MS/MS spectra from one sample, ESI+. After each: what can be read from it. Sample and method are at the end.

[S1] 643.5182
strong (>30%): 262.253 [C18H32N+] 280.264 [C18H34NO+] 500.483 [C34H62NO+ (loss of C2H10NO4P)] 518.493 [C34H64NO2+ (loss of C2H8NO3P)]
medium (5-30%): 69.069 [C5H9+] 81.069 [C6H9+] 83.085 [C6H11+] 91.054 [C7H7+] 95.085 [C7H11+] 97.101 [C7H13+] 109.101 [C8H13+] 119.085 [C9H11+] 133.101 [C10H13+] 256.264 [C16H34NO+] 625.506 [C36H70N2O4P+ (loss of H2O)] 643.517 [precursor]
Annotation: [M+H]+ of C36H71N2O5P; a weak lead is CCCCCCCCCC=CCCC=CC(O)C(COP(=O)(O)CCN)NC(=O)CCCCCCCCCCCCCCC or something close to it. Confidence 0.58. Retention time: 1153 s.
Candidates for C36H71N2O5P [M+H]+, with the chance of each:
  0.58 CCCCCCCCCC=CCCC=CC(O)C(COP(=O)(O)CCN)NC(=O)CCCCCCCCCCCCCCC
  0.42 none of these

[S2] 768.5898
strong (>30%): 184.074 [C5H15NO4P+]
medium (5-30%): 262.252 [C18H32N+] 768.587 [precursor]
Annotation: Ion formula C44H83NO7P+; adduct and structure open. Class: Glycerophospholipids. Confidence 0.91. Retention time: 1299 s.

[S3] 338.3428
strong (>30%): 338.342 [precursor]
medium (5-30%): 69.069 [C5H9+] 81.070 [C6H9+] 83.085 [C6H11+] 93.070 [C7H9+] 95.085 [C7H11+] 97.101 [C7H13+] 100.076 [C5H10NO+] 107.086 [C8H11+] 109.101 [C8H13+] 111.117 [C8H15+] 114.091 [C6H12NO+] 121.101 [C9H13+] 135.117 [C10H15+] 303.305 [C22H39+ (loss of H2O + NH3)] 321.316 [C22H41O+ (loss of NH3)]
weak (<5%): 72.080 [C4H10N+] 86.060 [C4H8NO+] 125.096 [C8H13O+] 139.112 [C9H15O+ (loss of C13H29N)] 149.133 [C11H17+ (loss of C11H27NO)] 153.128 [C10H17O+ (loss of C12H27N)] 156.139 [C9H18NO+ (loss of C13H26)] 170.154 [C10H20NO+ (loss of C12H24)] 184.170 [C11H22NO+ (loss of C11H22)] 198.186 [C12H24NO+ (loss of C10H20)] 212.202 [C13H26NO+ (loss of C9H18)] 226.217 [C14H28NO+ (loss of C8H16)] 240.233 [C15H30NO+ (loss of C7H14)] 254.249 [C16H32NO+ (loss of C6H12)]
Annotation: C22H44NO+; most likely C22H43NO as [M+H]+. No structure assigned. Class: Fatty Acyls. Confidence 0.94. Retention time: 1407 s.

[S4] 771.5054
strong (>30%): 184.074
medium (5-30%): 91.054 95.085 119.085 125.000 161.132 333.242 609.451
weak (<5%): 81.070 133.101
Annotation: Small ions: 161.132 C12H17+, 95.085 C7H11+, 91.054 C7H7+. Formula: undetermined. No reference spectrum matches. Retention time: 1035 s.

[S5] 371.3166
strong (>30%): 101.059 [C5H9O2+] 111.044 [C6H7O2+] 129.055 [C6H9O3+]
medium (5-30%): 147.065 [C6H11O4+] 241.181 [C14H25O3+ (loss of C8H18O)]
weak (<5%): 71.085 [C5H11+]
Annotation: Ion formula C22H43O4+; adduct and structure open. A better scan would help confirm this. Confidence 0.97. Retention time: 1130 s.

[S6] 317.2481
strong (>30%): 119.086 [C9H11+ (loss of C12H22O2)] 317.248 [precursor]
medium (5-30%): 91.054 [C7H7+] 105.070 [C8H9+] 121.101 [C9H13+ (loss of C12H20O2)] 133.101 [C10H13+ (loss of C11H20O2)] 135.117 [C10H15+ (loss of C11H18O2)] 147.117 [C11H15+ (loss of C10H18O2)] 149.097 [C10H13O+ (loss of C11H20O)] 161.132 [C12H17+ (loss of C9H16O2)] 173.132 [C13H17+ (loss of C8H16O2)] 175.148 [C13H19+ (loss of C8H14O2)] 189.166 201.164 [C15H21+ (loss of C6H12O2)]
Annotation: A weak lead: FA 21:5, C21H32O2, [M+H]+. Confidence 0.56. Retention time: 1032 s.

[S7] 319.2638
strong (>30%): 93.070 [C7H9+] 121.101 [C9H13+ (loss of C12H22O2)] 319.264 [precursor]
medium (5-30%): 67.053 [C5H7+] 81.070 [C6H9+] 95.085 [C7H11+] 105.070 [C8H9+] 107.086 [C8H11+] 133.101 [C10H13+ (loss of C11H22O2)] 135.117 [C10H15+ (loss of C11H20O2)] 143.086 [C11H11+ (loss of C10H24O2)] 147.117 [C11H15+ (loss of C10H20O2)] 149.096 [C10H13O+ (loss of C11H22O)] 161.133 [C12H17+ (loss of C9H18O2)] 171.117 [C13H15+ (loss of C8H20O2)] 185.133 203.181 235.169 [C15H23O2+ (loss of C6H12)] 245.228 [C18H29+ (loss of C3H6O2)] 287.238 [C20H31O+ (loss of CH4O)]
weak (<5%): 123.117 [C9H15+ (loss of C12H20O2)] 189.164 [C14H21+ (loss of C7H14O2)]
Annotation: A weak lead: FA 20:3;O methyl ester, C21H36O3, [M+H-H2O]+. Confidence 0.70. Retention time: 1085 s.

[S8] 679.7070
strong (>30%): 340.358 [C22H46NO+]
medium (5-30%): 73.046 221.084 338.342 [C22H44NO+] 341.361
weak (<5%): 147.066
Annotation: [2M+H]+ of C22H45NO; a weak lead is Docosanamide, CCCCCCCCCCCCCCCCCCCCCC(N)=O or something close to it. Class: Fatty Acyls. Another ion of the same compound would help confirm this. Confidence 0.61. Retention time: 1211 s.

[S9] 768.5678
strong (>30%): 184.073 [C5H15NO4P+]
medium (5-30%): 280.263 [C18H34NO+] 570.487 588.496 766.572
Annotation: Tentative composition C42H79N3O7P+. A better scan would help confirm this. Confidence 0.65. Retention time: 1071 s.

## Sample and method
Organism or sample type: Montastraea cavernosa
Acquired on: impact II
Preparation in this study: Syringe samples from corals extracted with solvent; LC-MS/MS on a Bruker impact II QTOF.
Material: coral syringe sample
Health: apparently healthy
Title: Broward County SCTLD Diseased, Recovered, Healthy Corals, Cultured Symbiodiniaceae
Keywords: Stony Coral Tissue Loss Disease, Montastraea cavernosa, Cultured Symbiodiniaceae, Field Corals, Corals, Broward County
